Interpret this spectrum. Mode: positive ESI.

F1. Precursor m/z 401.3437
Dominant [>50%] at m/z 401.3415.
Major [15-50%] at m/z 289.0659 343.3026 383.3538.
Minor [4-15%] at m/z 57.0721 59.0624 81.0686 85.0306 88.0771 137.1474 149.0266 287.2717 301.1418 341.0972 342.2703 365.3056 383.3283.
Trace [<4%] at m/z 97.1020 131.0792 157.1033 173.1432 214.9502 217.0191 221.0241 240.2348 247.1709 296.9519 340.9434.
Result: Precursor loses C3H9N to 342.2703. Fragments with one fitting formula: 97.1020 C7H13+, 88.0771 C4H10NO+. Retention time: 308 s.

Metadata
Source: Mus musculus
Strain: BKS (C57BLKS/J)
Treatment: high-fat diet (54% kcal lard)
Time: 36 weeks of age
Method: QTOF positive mode
Genotype: db/+ heterozygote
Material: sciatic nerve
Study: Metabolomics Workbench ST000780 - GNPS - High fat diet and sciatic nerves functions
Tags: Metabolomics Workbench, ST000780, MS analysis
